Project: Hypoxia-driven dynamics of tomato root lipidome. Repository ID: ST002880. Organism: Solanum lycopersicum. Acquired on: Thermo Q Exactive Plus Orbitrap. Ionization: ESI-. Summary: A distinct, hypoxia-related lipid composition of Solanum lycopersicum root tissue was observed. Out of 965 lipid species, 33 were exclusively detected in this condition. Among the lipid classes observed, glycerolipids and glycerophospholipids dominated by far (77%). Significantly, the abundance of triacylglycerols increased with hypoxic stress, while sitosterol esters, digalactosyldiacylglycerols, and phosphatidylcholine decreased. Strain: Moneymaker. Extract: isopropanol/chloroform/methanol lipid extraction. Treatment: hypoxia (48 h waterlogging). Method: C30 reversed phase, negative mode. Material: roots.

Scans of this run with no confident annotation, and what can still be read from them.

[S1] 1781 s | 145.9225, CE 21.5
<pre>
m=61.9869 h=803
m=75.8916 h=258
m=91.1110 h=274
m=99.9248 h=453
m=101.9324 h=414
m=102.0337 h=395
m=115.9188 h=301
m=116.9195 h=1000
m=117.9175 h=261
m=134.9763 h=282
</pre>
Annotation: Reads as inorganic or metal-containing ion.

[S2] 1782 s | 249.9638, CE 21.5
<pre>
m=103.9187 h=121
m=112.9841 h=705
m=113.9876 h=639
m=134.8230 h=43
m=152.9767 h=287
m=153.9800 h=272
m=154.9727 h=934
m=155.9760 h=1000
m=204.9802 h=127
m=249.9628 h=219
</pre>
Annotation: Reads as inorganic or metal-containing ion.

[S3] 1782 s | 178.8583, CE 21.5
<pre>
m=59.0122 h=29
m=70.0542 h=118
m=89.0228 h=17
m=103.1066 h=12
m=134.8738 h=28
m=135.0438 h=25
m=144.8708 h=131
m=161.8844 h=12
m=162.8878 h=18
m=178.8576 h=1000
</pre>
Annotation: Reads as inorganic or metal-containing ion. A better scan would help confirm this.

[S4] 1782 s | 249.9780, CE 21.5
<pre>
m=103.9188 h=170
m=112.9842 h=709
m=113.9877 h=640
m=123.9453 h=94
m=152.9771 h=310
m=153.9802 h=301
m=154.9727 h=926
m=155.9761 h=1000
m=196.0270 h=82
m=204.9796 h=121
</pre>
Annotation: Reads as inorganic or metal-containing ion. The spectrum may be mixed.

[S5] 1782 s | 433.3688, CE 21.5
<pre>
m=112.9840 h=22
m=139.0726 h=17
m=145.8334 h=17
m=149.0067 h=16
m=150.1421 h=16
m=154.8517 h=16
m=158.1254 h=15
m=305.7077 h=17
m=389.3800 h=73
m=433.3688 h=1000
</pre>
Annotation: Ion formula probably C28H49O3-.

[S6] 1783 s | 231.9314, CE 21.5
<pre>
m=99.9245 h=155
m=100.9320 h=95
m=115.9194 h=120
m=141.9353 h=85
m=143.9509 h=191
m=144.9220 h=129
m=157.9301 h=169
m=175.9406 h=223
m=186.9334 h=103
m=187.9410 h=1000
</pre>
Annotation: Reads as inorganic or metal-containing ion.

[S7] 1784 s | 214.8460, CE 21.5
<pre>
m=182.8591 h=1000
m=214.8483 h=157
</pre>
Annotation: Reads as inorganic or metal-containing ion. A better scan would help confirm this. The spectrum may be mixed.

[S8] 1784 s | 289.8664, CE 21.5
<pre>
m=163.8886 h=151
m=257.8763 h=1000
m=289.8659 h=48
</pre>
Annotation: Reads as inorganic or metal-containing ion. A better scan would help confirm this.

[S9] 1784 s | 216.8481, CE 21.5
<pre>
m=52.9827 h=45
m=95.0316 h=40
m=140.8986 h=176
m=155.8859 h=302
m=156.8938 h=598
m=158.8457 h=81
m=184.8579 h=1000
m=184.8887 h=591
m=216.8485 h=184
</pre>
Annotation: Reads as inorganic or metal-containing ion. The spectrum may be mixed.

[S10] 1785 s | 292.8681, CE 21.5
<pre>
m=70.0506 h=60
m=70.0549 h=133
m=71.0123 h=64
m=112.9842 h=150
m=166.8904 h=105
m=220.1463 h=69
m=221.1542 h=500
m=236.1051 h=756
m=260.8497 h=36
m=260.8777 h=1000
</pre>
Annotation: Reads as inorganic or metal-containing ion. The spectrum may be mixed.

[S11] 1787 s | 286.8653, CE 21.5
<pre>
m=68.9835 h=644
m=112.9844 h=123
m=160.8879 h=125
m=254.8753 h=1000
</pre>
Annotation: Reads as inorganic or metal-containing ion.

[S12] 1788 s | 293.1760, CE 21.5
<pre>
m=71.0124 h=66
m=112.9844 h=143
m=166.8904 h=123
m=220.1468 h=94
m=221.1544 h=562 [C14H21O2- loss of C3H4O2]
m=221.1758 h=33
m=236.1052 h=951 [C13H16O4-•]
m=260.8779 h=1000
m=293.1765 h=493 [C17H25O4- precursor]
</pre>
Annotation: C17H25O4-; most likely C17H26O4 as [M-H]-. No structure assigned. A better scan would help confirm this.

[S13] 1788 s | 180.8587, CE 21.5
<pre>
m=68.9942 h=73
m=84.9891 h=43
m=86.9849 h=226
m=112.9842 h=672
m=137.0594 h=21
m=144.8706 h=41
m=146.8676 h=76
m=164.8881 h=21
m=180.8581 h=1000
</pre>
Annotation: Reads as inorganic or metal-containing ion. The spectrum may be mixed.

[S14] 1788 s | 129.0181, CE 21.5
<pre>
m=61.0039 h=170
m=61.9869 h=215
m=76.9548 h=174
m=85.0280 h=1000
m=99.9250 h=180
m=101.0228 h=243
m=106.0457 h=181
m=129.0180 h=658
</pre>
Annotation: Neutral losses: CO2 to 85.0280. The spectrum may be mixed.

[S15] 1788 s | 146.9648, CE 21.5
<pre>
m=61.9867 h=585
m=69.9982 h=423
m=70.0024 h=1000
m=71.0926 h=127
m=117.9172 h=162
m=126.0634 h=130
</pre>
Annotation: Reads as inorganic or metal-containing ion. A better scan would help confirm this.

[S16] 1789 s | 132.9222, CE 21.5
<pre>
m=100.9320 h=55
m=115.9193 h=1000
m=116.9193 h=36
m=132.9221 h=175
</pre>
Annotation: Reads as inorganic or metal-containing ion. A better scan would help confirm this.

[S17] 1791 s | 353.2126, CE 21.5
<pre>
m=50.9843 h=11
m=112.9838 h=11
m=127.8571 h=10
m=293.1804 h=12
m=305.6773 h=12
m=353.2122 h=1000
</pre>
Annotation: Ion formula C23H29O3-; adduct and structure open. A better scan would help confirm this.

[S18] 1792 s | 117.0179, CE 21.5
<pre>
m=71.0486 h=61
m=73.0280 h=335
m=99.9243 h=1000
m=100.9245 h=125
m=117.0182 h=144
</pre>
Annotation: Reads as inorganic or metal-containing ion. The spectrum may be mixed.

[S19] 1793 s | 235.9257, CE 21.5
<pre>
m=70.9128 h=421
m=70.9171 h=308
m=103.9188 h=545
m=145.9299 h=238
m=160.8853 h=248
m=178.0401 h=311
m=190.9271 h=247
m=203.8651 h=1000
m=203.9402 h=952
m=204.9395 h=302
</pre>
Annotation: Reads as inorganic or metal-containing ion.

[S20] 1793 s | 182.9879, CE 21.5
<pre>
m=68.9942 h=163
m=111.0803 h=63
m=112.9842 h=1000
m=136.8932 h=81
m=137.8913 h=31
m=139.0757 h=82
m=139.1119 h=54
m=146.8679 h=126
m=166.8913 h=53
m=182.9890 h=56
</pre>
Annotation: Reads as inorganic or metal-containing ion. A better scan would help confirm this. The spectrum may be mixed.

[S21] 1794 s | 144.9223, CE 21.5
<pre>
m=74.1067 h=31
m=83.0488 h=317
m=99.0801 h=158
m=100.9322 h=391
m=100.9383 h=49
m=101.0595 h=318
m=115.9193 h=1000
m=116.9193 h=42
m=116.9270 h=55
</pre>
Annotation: Reads as inorganic or metal-containing ion.

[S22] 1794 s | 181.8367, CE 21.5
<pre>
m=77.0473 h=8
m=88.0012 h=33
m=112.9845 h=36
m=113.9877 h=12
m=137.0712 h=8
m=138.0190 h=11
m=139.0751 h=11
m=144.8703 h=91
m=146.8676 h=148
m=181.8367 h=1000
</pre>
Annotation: Reads as inorganic or metal-containing ion.

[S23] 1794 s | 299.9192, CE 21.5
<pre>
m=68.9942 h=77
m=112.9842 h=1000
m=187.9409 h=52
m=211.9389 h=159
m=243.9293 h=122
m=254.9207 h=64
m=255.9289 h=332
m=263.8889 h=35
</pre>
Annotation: Reads as inorganic or metal-containing ion.

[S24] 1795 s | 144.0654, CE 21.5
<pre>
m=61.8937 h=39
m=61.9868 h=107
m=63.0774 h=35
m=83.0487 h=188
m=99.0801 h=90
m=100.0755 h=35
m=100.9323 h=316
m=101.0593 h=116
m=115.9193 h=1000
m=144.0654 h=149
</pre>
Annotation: Reads as inorganic or metal-containing ion.

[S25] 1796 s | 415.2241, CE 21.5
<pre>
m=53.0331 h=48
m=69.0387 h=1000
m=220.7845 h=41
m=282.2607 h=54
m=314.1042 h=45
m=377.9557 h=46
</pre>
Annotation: Ion formula probably C23H31N2O5-. Much of the strong signal is not assigned to this ion.

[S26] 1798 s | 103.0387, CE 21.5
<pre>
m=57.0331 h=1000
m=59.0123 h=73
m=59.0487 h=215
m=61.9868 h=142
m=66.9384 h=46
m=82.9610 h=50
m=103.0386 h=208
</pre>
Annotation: Neutral losses: CO2 to 59.0487, CH2O2 to 57.0331.

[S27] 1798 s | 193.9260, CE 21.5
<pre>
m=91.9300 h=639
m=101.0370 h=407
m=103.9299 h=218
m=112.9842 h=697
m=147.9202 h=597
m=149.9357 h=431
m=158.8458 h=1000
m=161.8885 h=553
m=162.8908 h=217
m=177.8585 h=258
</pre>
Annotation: Reads as inorganic or metal-containing ion. The spectrum may be mixed.

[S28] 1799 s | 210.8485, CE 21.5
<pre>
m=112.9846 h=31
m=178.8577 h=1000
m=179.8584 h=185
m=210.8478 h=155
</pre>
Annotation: Reads as inorganic or metal-containing ion.

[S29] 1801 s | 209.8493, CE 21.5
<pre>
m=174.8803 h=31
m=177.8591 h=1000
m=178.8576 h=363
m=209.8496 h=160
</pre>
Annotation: Reads as inorganic or metal-containing ion.

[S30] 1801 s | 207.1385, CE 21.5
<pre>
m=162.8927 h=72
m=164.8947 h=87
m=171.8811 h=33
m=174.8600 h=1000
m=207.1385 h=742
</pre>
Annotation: Ion formula C13H19O2-; adduct and structure open. Possibly formed in the source. Much of the strong signal is not assigned to this ion. The spectrum may be mixed.
